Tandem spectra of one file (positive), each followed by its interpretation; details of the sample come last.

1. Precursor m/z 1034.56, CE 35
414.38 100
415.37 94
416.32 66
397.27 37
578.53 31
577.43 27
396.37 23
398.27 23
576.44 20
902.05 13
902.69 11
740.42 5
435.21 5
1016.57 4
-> Best ion formula, uncertain: C50H84NO21+. This scan alone may not settle the call. RT 1280 s.

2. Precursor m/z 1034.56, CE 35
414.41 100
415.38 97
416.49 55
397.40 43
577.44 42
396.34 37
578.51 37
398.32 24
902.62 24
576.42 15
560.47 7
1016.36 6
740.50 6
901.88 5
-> Best ion formula, uncertain: C50H84NO21+. This scan alone may not settle the call. RT 1282 s.

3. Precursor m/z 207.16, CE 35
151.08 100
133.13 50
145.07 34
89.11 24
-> Best ion formula, uncertain: C10H23O4+. This scan alone may not settle the call. RT 1500 s.

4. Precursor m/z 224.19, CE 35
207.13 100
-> Best ion formula, uncertain: C10H26NO4+. This ion alone may not settle the call. RT 1501 s.

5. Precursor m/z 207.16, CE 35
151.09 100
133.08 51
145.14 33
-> Best ion formula, uncertain: C10H23O4+. This scan alone may not settle the call. RT 1501 s.

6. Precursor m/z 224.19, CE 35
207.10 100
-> Best ion formula, uncertain: C10H26NO4+. This ion alone may not settle the call. RT 1504 s.

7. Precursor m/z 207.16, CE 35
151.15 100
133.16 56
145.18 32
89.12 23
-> Best ion formula, uncertain: C10H23O4+. This scan alone may not settle the call. RT 1505 s.

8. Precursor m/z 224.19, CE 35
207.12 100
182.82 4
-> Best ion formula, uncertain: C10H26NO4+. This ion alone may not settle the call. RT 1506 s.

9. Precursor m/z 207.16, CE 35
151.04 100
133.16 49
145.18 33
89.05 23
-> Best ion formula, uncertain: C10H23O4+. This scan alone may not settle the call. RT 1507 s.

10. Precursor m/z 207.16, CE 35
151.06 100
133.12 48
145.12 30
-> Best ion formula, uncertain: C10H23O4+. This scan alone may not settle the call. RT 1508 s.

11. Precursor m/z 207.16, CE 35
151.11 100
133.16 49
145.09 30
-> Best ion formula, uncertain: C10H23O4+. This scan alone may not settle the call. RT 1511 s.

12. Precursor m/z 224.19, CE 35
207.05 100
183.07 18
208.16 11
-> Best ion formula, uncertain: C10H26NO4+. This ion alone may not settle the call. RT 1512 s.

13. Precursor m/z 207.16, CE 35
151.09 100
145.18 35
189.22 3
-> Best ion formula, uncertain: C10H23O4+. This scan alone may not settle the call. RT 1514 s.

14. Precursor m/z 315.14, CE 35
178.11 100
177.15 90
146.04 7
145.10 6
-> Best ion formula, uncertain: C18H20NO4+. The selected precursor is its M+1 isotope peak. RT 1534 s.

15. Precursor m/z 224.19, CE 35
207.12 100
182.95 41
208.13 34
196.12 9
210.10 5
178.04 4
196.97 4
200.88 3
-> Best ion formula, uncertain: C10H26NO4+. This ion alone may not settle the call. RT 1545 s.

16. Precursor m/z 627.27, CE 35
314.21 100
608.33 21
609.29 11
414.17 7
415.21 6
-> Best ion formula, uncertain: C36H39N2O8+. This ion alone may not settle the call. RT 1566 s.

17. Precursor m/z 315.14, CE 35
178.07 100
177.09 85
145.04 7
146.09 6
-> [M+H]+ of C18H19NO4; a weak lead is feruloyltyramine, COc1cc(C=CC(=O)NCCc2ccc(O)cc2)ccc1O or something close to it. The selected precursor is its M+1 isotope peak. RT 1566 s.

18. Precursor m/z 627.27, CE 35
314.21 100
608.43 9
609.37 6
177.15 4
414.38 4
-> Likely feruloyltyramine, COc1cc(C=CC(=O)NCCc2ccc(O)cc2)ccc1O or a close isomer (C18H19NO4, [2M+H]+). This ion alone may not settle the call. RT 1568 s.

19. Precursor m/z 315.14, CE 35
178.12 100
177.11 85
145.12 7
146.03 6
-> Best ion formula, uncertain: C18H20NO4+. The selected precursor is its M+1 isotope peak. RT 1568 s.

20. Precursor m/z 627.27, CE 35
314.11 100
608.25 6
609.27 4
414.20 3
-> Likely feruloyltyramine, COc1cc(C=CC(=O)NCCc2ccc(O)cc2)ccc1O or a close isomer (C18H19NO4, [2M+H]+). This ion alone may not settle the call. RT 1569 s.

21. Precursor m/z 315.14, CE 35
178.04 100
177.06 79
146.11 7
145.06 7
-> Best ion formula, uncertain: C18H20NO4+. The selected precursor is its M+1 isotope peak. RT 1570 s.

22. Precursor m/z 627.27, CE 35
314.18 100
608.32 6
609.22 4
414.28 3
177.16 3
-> Best ion formula, uncertain: C36H39N2O8+. This ion alone may not settle the call. RT 1573 s.

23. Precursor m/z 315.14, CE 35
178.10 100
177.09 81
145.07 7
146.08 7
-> Best ion formula, uncertain: C18H20NO4+. The selected precursor is its M+1 isotope peak. RT 1573 s.

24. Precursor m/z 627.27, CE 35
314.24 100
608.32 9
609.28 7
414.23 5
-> Likely feruloyltyramine, COc1cc(C=CC(=O)NCCc2ccc(O)cc2)ccc1O or a close isomer (C18H19NO4, [2M+H]+). This ion alone may not settle the call. RT 1575 s.

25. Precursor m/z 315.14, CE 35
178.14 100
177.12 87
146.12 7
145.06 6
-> Best ion formula, uncertain: C18H20NO4+. The selected precursor is its M+1 isotope peak. RT 1575 s.

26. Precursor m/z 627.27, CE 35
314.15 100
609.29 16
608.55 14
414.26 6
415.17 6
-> Likely feruloyltyramine, COc1cc(C=CC(=O)NCCc2ccc(O)cc2)ccc1O or a close isomer (C18H19NO4, [2M+H]+). This ion alone may not settle the call. RT 1577 s.

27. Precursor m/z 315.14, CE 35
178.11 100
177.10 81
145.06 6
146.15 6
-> Best ion formula, uncertain: C18H20NO4+. The selected precursor is its M+1 isotope peak. RT 1577 s.

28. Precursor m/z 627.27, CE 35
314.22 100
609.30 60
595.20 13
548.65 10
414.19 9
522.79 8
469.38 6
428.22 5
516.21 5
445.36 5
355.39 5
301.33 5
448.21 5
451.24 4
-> Best ion formula, uncertain: C36H39N2O8+. This ion alone may not settle the call. RT 1578 s.

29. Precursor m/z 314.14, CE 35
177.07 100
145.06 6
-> Best ion formula, uncertain: C18H20NO4+. This scan alone may not settle the call. RT 1580 s.

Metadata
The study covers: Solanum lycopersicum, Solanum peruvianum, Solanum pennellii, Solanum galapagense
Acquired on: LTQ-FT (Thermo Fisher Scientific)
This injection: cultivar: LA1777; organism: Solanum habrochaites; tissue: fruit
Study: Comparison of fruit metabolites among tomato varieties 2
